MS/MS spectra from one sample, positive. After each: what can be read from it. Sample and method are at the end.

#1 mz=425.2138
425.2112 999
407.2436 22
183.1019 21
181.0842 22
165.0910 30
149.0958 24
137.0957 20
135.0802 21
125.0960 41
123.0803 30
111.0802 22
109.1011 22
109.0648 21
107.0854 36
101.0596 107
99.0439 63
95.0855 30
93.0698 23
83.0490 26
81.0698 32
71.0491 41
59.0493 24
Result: By mass alone: 165.0910 C10H13O2+, 149.0958 C10H13O+, 137.0957 C9H13O+, 135.0802 C9H11O+, 125.0960 C8H13O+, 123.0803 C8H11O+, 111.0802 C7H11O+, 109.1011 C8H13+, 109.0648 C7H9O+, 107.0854 C8H11+, 101.0596 C5H9O2+, 99.0439 C5H7O2+, 95.0855 C7H11+, 93.0698 C7H9+, 83.0490 C5H7O+, 81.0698 C6H9+, 71.0491 C4H7O+, 59.0493 C3H7O+. Ranked ion formulas (unconfirmed): C26H33O3S+ (score 0.27, explains 92%); C20H34NaO8+ (score 0.16, explains 92%). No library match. RT = 4.9 min

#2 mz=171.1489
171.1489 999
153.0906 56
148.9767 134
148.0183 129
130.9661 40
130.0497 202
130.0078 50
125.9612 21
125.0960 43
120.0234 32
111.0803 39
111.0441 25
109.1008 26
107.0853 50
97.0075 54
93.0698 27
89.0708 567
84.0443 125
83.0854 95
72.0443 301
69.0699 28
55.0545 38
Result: Ion C9H19N2O+, likely [M+H]+ of C9H18N2O; structure open. (p = 0.90). RT = 5.0 min.
Peaks: 171.1489 precursor; 125.0960 C8H13O+ loss of CH6N2; 111.0803 C7H11O+ loss of C2H8N2; 109.1008 C8H13+ loss of CH6N2O; 107.0853 C8H11+ loss of CH8N2O; 93.0698 C7H9+ loss of C2H10N2O; 89.0708 C3H9N2O+ loss of C6H10; 84.0443 C4H6NO+ loss of C5H13N; 83.0854 C6H11+ loss of C3H8N2O; 72.0443 C3H6NO+ loss of C6H13N; 69.0699 C5H9+; 55.0545 C4H7+
Structure candidates for C9H18N2O [M+H]+, most likely first: 3-Cyclohexyl-1,1-dimethylurea, CN(C)C(=O)NC1CCCCC1 0.14; none of these 0.86

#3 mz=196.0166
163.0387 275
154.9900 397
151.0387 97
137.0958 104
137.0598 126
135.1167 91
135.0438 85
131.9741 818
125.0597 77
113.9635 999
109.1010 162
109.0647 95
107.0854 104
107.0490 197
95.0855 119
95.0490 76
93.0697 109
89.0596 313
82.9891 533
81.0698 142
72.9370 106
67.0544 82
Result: Likely iron adduct ion: FeC6H10N3O+. (p = 0.73). RT = 5.0 min

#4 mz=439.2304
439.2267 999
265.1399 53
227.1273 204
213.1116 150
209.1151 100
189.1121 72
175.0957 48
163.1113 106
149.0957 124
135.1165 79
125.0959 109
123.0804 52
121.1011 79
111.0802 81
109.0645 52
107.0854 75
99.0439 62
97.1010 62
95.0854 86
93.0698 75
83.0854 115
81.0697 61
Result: By mass alone: 163.1113 C11H15O+, 149.0957 C10H13O+, 135.1165 C10H15+, 125.0959 C8H13O+, 123.0804 C8H11O+, 121.1011 C9H13+, 111.0802 C7H11O+, 109.0645 C7H9O+, 107.0854 C8H11+, 99.0439 C5H7O2+, 97.1010 C7H13+, 95.0854 C7H11+, 93.0698 C7H9+, 83.0854 C6H11+, 81.0697 C6H9+. Ranked ion formulas (unconfirmed): C21H36NaO8+ (score 0.11, explains 100%). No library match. RT = 4.9 min

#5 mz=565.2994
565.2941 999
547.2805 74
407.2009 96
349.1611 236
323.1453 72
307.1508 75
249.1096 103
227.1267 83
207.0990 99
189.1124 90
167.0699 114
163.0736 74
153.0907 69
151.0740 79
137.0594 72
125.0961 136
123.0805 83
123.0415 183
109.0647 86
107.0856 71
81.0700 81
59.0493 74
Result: Best ion formula, uncertain: C30H45O10+. The call may need more than this one scan. (p = 0.60). RT = 5.0 min.
Peaks: 565.2941 precursor; 227.1267 C12H19O4+; 189.1124 C9H17O4+; 167.0699 C9H11O3+; 153.0907 C9H13O2+; 137.0594 C8H9O2+; 125.0961 C8H13O+; 123.0805 C8H11O+; 109.0647 C7H9O+; 107.0856 C8H11+; 81.0700 C6H9+; 59.0493 C3H7O+

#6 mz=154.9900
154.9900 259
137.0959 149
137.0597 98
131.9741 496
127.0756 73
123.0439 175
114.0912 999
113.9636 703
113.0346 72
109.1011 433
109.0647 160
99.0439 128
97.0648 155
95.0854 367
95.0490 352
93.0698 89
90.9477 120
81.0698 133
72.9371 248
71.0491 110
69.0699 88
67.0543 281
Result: Likely iron adduct ion: FeC4H7N2O+. This scan alone may not settle the call. (p = 0.94). RT = 4.9 min

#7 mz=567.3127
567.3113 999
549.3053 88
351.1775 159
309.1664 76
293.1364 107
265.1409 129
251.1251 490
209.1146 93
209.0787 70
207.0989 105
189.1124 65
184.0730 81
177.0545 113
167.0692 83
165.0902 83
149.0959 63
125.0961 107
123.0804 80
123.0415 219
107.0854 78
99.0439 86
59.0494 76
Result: Best ion formula, uncertain: C28H48NaO10+. The call may need more than this one scan. (p = 0.60). RT = 5.0 min.
Peaks: 567.3113 precursor; 351.1775 C17H28NaO6+; 309.1664 C15H26NaO5+; 293.1364 C14H22NaO5+; 265.1409 C13H22NaO4+; 251.1251 C12H20NaO4+; 209.1146 C10H18NaO3+; 209.0787 C9H14NaO4+; 207.0989 C10H16NaO3+; 189.1124 C9H17O4+; 184.0730 C9H12O4+•; 177.0545 C10H9O3+; 167.0692 C9H11O3+; 165.0902 C10H13O2+; 149.0959 C10H13O+; 125.0961 C8H13O+; 123.0804 C8H11O+; 123.0415 C5H8NaO2+; 107.0854 C8H11+; 99.0439 C5H7O2+; 59.0494 C3H7O+

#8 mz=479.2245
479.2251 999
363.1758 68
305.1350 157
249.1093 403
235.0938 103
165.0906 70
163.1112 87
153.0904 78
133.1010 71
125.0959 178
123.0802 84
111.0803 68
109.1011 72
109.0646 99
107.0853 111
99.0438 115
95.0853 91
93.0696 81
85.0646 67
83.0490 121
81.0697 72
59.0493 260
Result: Ion C23H36NaO9+, likely [M+Na]+ of C23H36O9; structure open. This scan alone may not settle the call. (p = 0.81). RT = 5.0 min.
Peaks: 479.2251 precursor; 305.1350 C15H22NaO5+; 249.1093 C12H18NaO4+; 235.0938 C11H16NaO4+; 165.0906 C10H13O2+; 163.1112 C11H15O+; 153.0904 C9H13O2+; 133.1010 C10H13+; 125.0959 C8H13O+; 123.0802 C8H11O+; 111.0803 C7H11O+; 109.1011 C8H13+; 109.0646 C7H9O+; 107.0853 C8H11+; 99.0438 C5H7O2+; 95.0853 C7H11+; 93.0696 C7H9+; 85.0646 C5H9O+; 83.0490 C5H7O+; 81.0697 C6H9+; 59.0493 C3H7O+

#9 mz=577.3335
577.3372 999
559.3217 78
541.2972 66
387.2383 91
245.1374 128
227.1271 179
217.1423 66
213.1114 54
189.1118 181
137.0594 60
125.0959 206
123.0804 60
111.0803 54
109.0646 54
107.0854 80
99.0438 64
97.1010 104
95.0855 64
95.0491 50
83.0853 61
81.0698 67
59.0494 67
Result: Best ion formula, uncertain: C30H50NaO9+. This scan alone may not settle the call. (p = 0.73). RT = 5.0 min.
Peaks: 577.3372 precursor; 559.3217 C30H48NaO8+ loss of H2O; 387.2383 C20H35O7+; 245.1374 C12H21O5+; 227.1271 C12H19O4+; 217.1423 C11H21O4+; 213.1114 C11H17O4+; 189.1118 C9H17O4+; 137.0594 C8H9O2+; 125.0959 C8H13O+; 123.0804 C8H11O+; 111.0803 C7H11O+; 109.0646 C7H9O+; 107.0854 C8H11+; 99.0438 C5H7O2+; 97.1010 C7H13+; 95.0855 C7H11+; 95.0491 C6H7O+; 83.0853 C6H11+; 81.0698 C6H9+; 59.0494 C3H7O+

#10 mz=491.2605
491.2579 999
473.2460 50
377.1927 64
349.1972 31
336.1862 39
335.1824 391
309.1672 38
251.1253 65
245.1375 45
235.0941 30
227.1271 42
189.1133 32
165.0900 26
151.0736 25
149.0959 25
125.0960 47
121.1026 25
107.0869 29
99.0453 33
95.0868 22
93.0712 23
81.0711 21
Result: By mass alone: 149.0959 C10H13O+, 125.0960 C8H13O+. Formula: undetermined. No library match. RT = 4.9 min

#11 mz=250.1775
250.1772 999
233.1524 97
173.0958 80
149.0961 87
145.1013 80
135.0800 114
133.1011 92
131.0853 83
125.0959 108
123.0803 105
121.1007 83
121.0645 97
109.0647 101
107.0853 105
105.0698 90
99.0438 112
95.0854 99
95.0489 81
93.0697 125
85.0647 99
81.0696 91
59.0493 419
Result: Tentatively 13-aminotridec-8-enoic acid, NCCCCC=CCCCCCCC(=O)O or a related isomer (C13H25NO2, [M+Na]+). Likely class: Fatty Acyls. This ion alone may not settle the call. (p = 0.60). RT = 5.0 min.
Peaks: 250.1772 precursor; 149.0961 C10H13O+; 145.1013 C11H13+; 135.0800 C9H11O+; 133.1011 C10H13+; 131.0853 C10H11+; 125.0959 C8H13O+; 123.0803 C8H11O+; 121.1007 C9H13+; 121.0645 C8H9O+; 109.0647 C7H9O+; 107.0853 C8H11+; 105.0698 C8H9+; 99.0438 C5H7O2+; 95.0854 C7H11+; 95.0489 C6H7O+; 93.0697 C7H9+; 85.0647 C5H9O+; 81.0696 C6H9+; 59.0493 C3H7O+

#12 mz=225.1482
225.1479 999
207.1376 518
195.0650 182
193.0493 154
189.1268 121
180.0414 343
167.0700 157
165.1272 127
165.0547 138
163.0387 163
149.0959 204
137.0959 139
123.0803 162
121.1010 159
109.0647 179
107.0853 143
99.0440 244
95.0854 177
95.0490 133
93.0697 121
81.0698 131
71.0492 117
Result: Ion C13H21O3+, likely [M+H]+ of C13H20O3; structure open. (p = 0.84). RT = 5.0 min.
Peaks: 225.1479 precursor; 207.1376 C13H19O2+ loss of H2O; 189.1268 C13H17O+ loss of 2 H2O; 167.0700 C9H11O3+ loss of C4H10; 165.1272 C11H17O+ loss of C2H4O2; 149.0959 C10H13O+ loss of C3H8O2; 137.0959 C9H13O+ loss of C4H8O2; 123.0803 C8H11O+; 121.1010 C9H13+; 109.0647 C7H9O+; 107.0853 C8H11+; 99.0440 C5H7O2+; 95.0854 C7H11+; 95.0490 C6H7O+; 93.0697 C7H9+; 81.0698 C6H9+; 71.0492 C4H7O+

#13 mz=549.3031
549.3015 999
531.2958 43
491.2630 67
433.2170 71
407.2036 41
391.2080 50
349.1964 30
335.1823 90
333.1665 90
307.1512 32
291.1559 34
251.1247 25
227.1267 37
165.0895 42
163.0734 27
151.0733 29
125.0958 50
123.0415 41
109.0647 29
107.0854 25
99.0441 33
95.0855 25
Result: By mass alone: 125.0958 C8H13O+, 109.0647 C7H9O+, 107.0854 C8H11+, 99.0441 C5H7O2+, 95.0855 C7H11+. Formula: undetermined. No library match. RT = 4.9 min

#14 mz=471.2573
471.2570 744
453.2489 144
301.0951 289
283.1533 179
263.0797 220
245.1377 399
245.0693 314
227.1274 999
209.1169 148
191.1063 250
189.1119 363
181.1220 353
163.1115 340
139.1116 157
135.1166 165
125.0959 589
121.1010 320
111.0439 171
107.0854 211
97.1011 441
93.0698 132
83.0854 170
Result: Ion C24H39O9+, likely [M+H]+ of C24H38O9; structure open. (p = 0.77). RT = 4.9 min.
Peaks: 471.2570 precursor; 453.2489 C24H37O8+ loss of H2O; 283.1533 C15H23O5+; 245.1377 C12H21O5+; 227.1274 C12H19O4+; 209.1169 C12H17O3+; 191.1063 C12H15O2+; 189.1119 C9H17O4+; 181.1220 C11H17O2+; 163.1115 C11H15O+; 139.1116 C9H15O+; 135.1166 C10H15+; 125.0959 C8H13O+; 121.1010 C9H13+; 111.0439 C6H7O2+; 107.0854 C8H11+; 97.1011 C7H13+; 93.0698 C7H9+; 83.0854 C6H11+

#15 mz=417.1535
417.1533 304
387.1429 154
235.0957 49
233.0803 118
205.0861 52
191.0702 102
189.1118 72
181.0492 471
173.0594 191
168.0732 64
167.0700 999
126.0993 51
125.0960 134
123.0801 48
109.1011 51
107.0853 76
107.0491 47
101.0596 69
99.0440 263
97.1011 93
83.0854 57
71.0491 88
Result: Ion C22H25O8+, likely [M+H]+ of C22H24O8; structure open. (p = 0.78). RT = 4.9 min.
Peaks: 417.1533 precursor; 387.1429 C21H23O7+ loss of CH2O; 235.0957 C13H15O4+; 233.0803 C13H13O4+; 205.0861 C12H13O3+; 191.0702 C11H11O3+; 189.1118 C9H17O4+; 181.0492 C9H9O4+; 173.0594 C11H9O2+; 167.0700 C9H11O3+; 125.0960 C8H13O+; 123.0801 C8H11O+; 109.1011 C8H13+; 107.0853 C8H11+; 107.0491 C7H7O+; 101.0596 C5H9O2+; 99.0440 C5H7O2+; 97.1011 C7H13+; 83.0854 C6H11+; 71.0491 C4H7O+
Structure candidates, most likely first: COc1cc(C2OCC3C(c4cc(OC)c5c(c4)OCO5)OCC23)cc(OC)c1O as [M+H]+ 0.07; COc1cc(C2OCC3C(c4cc(OC)c(O)c(OC)c4)OCC23)cc(C=O)c1O as [M+H]+ 0.04; Ciwujiatone, COc1cc(C(=O)C2COC(c3cc(OC)c(O)c(OC)c3)C2CO)cc(OC)c1O as [M+H-H2O]+ 0.04; 1-Acetoxypinoresinol, COc1cc(C2OCC3(OC(C)=O)C(c4ccc(O)c(OC)c4)OCC23)ccc1O as [M+H]+ 0.04; none of these 0.81

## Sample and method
Source given for the study: built environment
Mass spectrometer: Q Exactive
Extract: 50% ethanol
Setting: office building
Material: linoleum surface swab
Surface location: floor_addIfOfficeOrLab
Method: C18 positive ESI Q Exactive Plus
Dataset: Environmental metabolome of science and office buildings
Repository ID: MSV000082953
